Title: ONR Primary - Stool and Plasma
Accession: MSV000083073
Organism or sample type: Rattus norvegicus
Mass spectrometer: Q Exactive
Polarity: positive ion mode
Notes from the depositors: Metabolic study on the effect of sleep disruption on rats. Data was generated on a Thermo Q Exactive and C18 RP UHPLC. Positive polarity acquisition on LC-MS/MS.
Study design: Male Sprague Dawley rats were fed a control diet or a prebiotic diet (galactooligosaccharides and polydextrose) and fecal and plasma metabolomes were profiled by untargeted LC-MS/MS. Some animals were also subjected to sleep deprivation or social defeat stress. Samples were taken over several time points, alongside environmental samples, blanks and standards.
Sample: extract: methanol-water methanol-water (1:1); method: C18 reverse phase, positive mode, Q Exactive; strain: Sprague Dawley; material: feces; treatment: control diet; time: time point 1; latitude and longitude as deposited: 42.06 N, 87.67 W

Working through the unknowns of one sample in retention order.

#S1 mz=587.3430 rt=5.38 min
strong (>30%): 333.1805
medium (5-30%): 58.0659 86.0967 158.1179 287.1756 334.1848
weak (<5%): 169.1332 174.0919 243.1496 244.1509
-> Tentative formulas, best first: C31H47N4O7+, score 0.10. By mass alone: 158.1179 C8H16NO2+, 86.0967 C5H12N+.

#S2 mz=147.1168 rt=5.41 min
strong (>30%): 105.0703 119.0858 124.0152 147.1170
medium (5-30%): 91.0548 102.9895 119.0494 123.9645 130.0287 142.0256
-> Ion formula C11H15+; adduct and structure open. A better scan would help confirm this. Estimated probability 0.98.
Peaks: 147.1170 = C11H15+ precursor | 119.0858 = C9H11+ | 105.0703 = C8H9+ | 91.0548 = C7H7+

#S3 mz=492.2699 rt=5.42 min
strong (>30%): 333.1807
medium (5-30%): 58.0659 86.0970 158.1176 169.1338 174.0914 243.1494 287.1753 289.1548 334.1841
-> Best ion formula, uncertain: C25H38N3O7+. Estimated probability 0.52.
Peaks: 333.1807 = C18H25N2O4+ | 289.1548 = C16H21N2O3+ | 287.1753 = C17H23N2O2+ | 243.1494 = C15H19N2O+ | 174.0914 = C11H12NO+ | 169.1338 = C9H17N2O+ | 158.1176 = C8H16NO2+ | 86.0970 = C5H12N+ | 58.0659 = C3H8N+

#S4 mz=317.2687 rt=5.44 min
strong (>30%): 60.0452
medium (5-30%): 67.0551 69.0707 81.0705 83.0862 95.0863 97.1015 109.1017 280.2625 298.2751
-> Likely formula C18H36O4 ([M+H]+, ion C18H37O4+). Much of the strong signal is not assigned to this ion.

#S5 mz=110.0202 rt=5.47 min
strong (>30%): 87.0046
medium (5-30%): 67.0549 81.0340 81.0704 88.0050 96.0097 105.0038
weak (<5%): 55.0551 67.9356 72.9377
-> Probably not a sample metabolite as such: magnesium adduct ion, MgC2H4N3O+. A better scan would help confirm this. Estimated probability 0.89.

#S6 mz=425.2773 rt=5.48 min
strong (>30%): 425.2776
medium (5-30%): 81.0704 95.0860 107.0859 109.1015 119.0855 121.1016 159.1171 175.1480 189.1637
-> By mass alone: 159.1171 C12H15+, 121.1016 C9H13+, 119.0855 C9H11+, 109.1015 C8H13+, 107.0859 C8H11+, 95.0860 C7H11+, 81.0704 C6H9+.

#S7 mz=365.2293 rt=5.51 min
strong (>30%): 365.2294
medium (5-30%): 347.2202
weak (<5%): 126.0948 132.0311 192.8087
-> Best ion formula, uncertain: C19H34NaO5+. Another ion of the same compound would help confirm this. Estimated probability 0.75.
Peaks: 365.2294 = C19H34NaO5+ precursor | 347.2202 = C19H32NaO4+

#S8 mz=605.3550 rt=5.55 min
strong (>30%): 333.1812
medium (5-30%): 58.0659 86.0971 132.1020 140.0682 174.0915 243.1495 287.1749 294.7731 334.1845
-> By mass alone: 132.1020 C6H14NO2+, 86.0971 C5H12N+. Often a marker: 86.0971 (leucine or isoleucine immonium); isomers are possible.

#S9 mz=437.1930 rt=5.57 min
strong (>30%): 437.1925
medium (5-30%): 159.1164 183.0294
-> Tentatively Eplerenone, COC(=O)C1CC2=CC(=O)CCC2(C)C23OC2CC2(C)C(CCC24CCC(=O)O4)C13 (C24H30O6, [M+Na]+). A better scan would help confirm this. Estimated probability 0.53.
Peaks: 437.1925 = C24H30NaO6+ precursor | 183.0294 = C8H7O5+ | 159.1164 = C12H15+
Candidates for C24H30O6 [M+Na]+, with the chance of each: Eplerenone, COC(=O)C1CC2=CC(=O)CCC2(C)C23OC2CC2(C)C(CCC24CCC(=O)O4)C13: 0.53 | something else: 0.47

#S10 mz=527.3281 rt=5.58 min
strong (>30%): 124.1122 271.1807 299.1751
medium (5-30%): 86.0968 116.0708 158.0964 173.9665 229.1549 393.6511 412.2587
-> By mass alone: 158.0964 C11H12N+, 124.1122 C8H14N+, 116.0708 C5H10NO2+, 86.0968 C5H12N+.

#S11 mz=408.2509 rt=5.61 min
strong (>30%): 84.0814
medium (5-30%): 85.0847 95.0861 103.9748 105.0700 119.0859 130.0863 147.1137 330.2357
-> Best ion formula, uncertain: C21H39KNO4+. Another ion of the same compound would help confirm this. Estimated probability 0.51.
Peaks: 130.0863 = C6H12NO2+ | 119.0859 = C9H11+ | 105.0700 = C8H9+ | 95.0861 = C7H11+ | 84.0814 = C5H10N+

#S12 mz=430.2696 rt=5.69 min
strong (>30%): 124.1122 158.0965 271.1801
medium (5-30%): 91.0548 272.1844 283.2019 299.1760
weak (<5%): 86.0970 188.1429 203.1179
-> Tentative formulas, best first: C24H36N3O4+, score 0.80. The first would be C24H35N3O4 as [M+H]+. Under C24H36N3O4+: assigned ions: 299.1760 C18H23N2O2+, 283.2019 C15H27N2O3+, 271.1801 C17H23N2O+, 203.1179 C12H15N2O+, 158.0965 C11H12N+, 124.1122 C8H14N+, 91.0548 C7H7+.

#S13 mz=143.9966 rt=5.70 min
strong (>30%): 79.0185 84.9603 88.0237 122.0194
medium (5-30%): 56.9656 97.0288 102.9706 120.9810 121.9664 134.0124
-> By mass alone: 97.0288 C5H5O2+, 79.0185 C5H3O+.

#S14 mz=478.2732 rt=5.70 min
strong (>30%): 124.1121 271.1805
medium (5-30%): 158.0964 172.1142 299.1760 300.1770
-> Tentative formulas, best first: C25H40N3O4S+, score 0.23. By mass alone: 158.0964 C11H12N+, 124.1121 C8H14N+.

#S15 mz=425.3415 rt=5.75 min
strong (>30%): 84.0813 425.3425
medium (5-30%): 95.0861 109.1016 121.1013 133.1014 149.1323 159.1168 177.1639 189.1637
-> By mass alone: 159.1168 C12H15+, 149.1323 C11H17+, 133.1014 C10H13+, 121.1013 C9H13+, 109.1016 C8H13+, 95.0861 C7H11+, 84.0813 C5H10N+. Often a marker: 84.0813 (lysine or pipecolate immonium); isomers are possible.

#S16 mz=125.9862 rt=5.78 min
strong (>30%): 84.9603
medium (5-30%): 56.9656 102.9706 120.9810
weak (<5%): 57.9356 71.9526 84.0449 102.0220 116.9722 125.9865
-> Probably not a sample metabolite as such: calcium adduct ion, CaC3H4NO2+. Estimated probability 0.65.

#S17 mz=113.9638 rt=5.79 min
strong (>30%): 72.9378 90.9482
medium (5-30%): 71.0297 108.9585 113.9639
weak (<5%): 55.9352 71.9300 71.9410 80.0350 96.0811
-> Probably not a sample metabolite as such: iron adduct ion, FeC2H4NO+. Estimated probability 0.97.

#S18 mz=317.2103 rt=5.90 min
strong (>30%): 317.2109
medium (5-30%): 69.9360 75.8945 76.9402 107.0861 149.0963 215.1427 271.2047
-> Ion formula C20H29O3+; adduct and structure open.

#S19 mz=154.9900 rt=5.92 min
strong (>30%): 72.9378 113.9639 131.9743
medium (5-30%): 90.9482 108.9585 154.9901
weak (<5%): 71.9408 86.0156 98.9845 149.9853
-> Reads as inorganic or metal-containing ion. Estimated probability 0.80.

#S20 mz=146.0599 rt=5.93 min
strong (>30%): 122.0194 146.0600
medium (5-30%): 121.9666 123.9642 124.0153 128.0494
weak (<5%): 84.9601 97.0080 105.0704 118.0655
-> Best ion formula, uncertain: C9H8NO+.

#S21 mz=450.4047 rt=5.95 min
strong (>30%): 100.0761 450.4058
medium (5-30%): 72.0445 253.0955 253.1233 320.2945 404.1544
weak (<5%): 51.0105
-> Likely formula C27H51N3O2 ([M+H]+, ion C27H52N3O2+). Estimated probability 0.85.
Peaks: 450.4058 = C27H52N3O2+ precursor | 320.2945 = C21H38NO+ | 100.0761 = C5H10NO+ | 72.0445 = C3H6NO+
Candidates for C27H51N3O2 [M+H]+, with the chance of each: CCCCCC=CCC=CCCCCCCCC(=O)NCCCCNCCCNC(C)=O (in silico): 0.14 | something else: 0.86

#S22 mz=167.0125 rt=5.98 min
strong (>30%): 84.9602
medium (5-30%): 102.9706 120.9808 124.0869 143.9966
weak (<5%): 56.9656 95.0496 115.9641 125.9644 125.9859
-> Probably not a sample metabolite as such: calcium adduct ion, CaC5H7N2O2+. Estimated probability 0.89.

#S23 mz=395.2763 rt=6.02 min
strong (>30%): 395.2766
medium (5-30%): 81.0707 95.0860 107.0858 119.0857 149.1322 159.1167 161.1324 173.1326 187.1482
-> Best ion formula, uncertain: C21H40NaO5+. Another ion of the same compound would help confirm this. Estimated probability 0.64.
Peaks: 395.2766 = C21H40NaO5+ precursor | 187.1482 = C14H19+ | 173.1326 = C13H17+ | 161.1324 = C12H17+ | 159.1167 = C12H15+ | 149.1322 = C11H17+ | 119.0857 = C9H11+ | 107.0858 = C8H11+ | 95.0860 = C7H11+ | 81.0707 = C6H9+

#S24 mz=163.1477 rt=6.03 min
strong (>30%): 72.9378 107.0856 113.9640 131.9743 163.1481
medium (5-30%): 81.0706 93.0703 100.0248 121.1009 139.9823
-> Best ion formula, uncertain: C12H19+. May be an in-source fragment. Much of the strong signal is not assigned to this ion.

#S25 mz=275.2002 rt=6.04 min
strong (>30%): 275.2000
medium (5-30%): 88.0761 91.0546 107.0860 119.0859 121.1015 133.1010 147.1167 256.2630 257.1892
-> Precursor loses H2O to 257.1892. By mass alone: 147.1167 C11H15+, 133.1010 C10H13+, 121.1015 C9H13+, 119.0859 C9H11+, 107.0860 C8H11+, 91.0546 C7H7+. Often a marker: 91.0546 (benzyl or tropylium); isomers are possible.

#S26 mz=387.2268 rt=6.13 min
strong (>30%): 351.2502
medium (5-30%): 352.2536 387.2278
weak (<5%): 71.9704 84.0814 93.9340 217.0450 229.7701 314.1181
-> Best ion formula, uncertain: C19H37ClNaO4+. Estimated probability 0.57.
Peaks: 387.2278 = C19H37ClNaO4+ precursor | 351.2502 = C19H36NaO4+
Candidates for C19H37ClO4 [M+Na]+, with the chance of each: methyl 9-chloro-10,12-dihydroxyoctadecanoate, CCCCCCC(O)CC(O)C(Cl)CCCCCCCC(=O)OC: 0.07 | methyl 10-chloro-9,12-dihydroxyoctadecanoate, CCCCCCC(O)CC(Cl)C(O)CCCCCCCC(=O)OC: 0.03 | something else: 0.90

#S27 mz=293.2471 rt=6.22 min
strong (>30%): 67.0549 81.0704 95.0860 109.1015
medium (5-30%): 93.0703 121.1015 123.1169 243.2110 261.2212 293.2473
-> Tentatively the lipid FA 18:3 methyl ester (C19H32O2, [M+H]+). Estimated probability 0.59.
Peaks: 293.2473 = C19H33O2+ precursor | 261.2212 = C18H29O+ | 243.2110 = C18H27+ | 123.1169 = C9H15+ | 121.1015 = C9H13+ | 109.1015 = C8H13+ | 95.0860 = C7H11+ | 93.0703 = C7H9+ | 81.0704 = C6H9+ | 67.0549 = C5H7+

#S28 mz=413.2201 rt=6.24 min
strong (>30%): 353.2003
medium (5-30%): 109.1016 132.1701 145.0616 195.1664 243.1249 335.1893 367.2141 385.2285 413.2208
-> Precursor loses C2H4O2 to 353.2003. By mass alone: 109.1016 C8H13+.

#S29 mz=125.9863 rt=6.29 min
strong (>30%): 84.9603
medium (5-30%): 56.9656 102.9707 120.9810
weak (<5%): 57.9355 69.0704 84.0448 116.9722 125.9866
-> Probably not a sample metabolite as such: calcium adduct ion, CaC3H4NO2+. Estimated probability 0.65.

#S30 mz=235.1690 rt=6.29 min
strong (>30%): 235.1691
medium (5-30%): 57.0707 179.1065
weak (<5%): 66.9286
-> [M+H]+ of C15H22O2; a weak lead is 3,5-Ditert-butyl-4-hydroxybenzaldehyde, CC(C)(C)c1cc(C=O)cc(C(C)(C)C)c1O or something close to it. Estimated probability 0.52.
Peaks: 235.1691 = C15H23O2+ precursor | 179.1065 = C11H15O2+ | 57.0707 = C4H9+
Candidates for C15H22O2 [M+H]+, with the chance of each: 3,5-Ditert-butyl-4-hydroxybenzaldehyde, CC(C)(C)c1cc(C=O)cc(C(C)(C)C)c1O: 0.48 | 1-(4-butoxyphenyl)pentan-1-one, CCCCOc1ccc(C(=O)CCCC)cc1: 0.13 | 3,5-Di-tert-butylsalicylaldehyde, CC(C)(C)c1cc(C=O)c(O)c(C(C)(C)C)c1: 0.13 | something else: 0.26

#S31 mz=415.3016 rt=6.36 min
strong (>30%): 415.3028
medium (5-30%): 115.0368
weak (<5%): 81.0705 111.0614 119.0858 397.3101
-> By mass alone: 119.0858 C9H11+, 81.0705 C6H9+.

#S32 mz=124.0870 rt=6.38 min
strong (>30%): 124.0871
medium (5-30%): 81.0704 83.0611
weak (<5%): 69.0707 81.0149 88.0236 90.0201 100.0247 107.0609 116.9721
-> Best ion formula, uncertain: C6H10N3+.

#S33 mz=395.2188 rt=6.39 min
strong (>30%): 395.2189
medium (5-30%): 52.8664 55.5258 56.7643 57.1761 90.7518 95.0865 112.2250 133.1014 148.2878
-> Best ion formula, uncertain: C23H32NaO4+. A better scan would help confirm this.

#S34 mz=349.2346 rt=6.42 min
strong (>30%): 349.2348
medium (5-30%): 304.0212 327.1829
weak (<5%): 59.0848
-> Ion formula C19H34NaO4+; adduct and structure open. Another ion of the same compound would help confirm this.
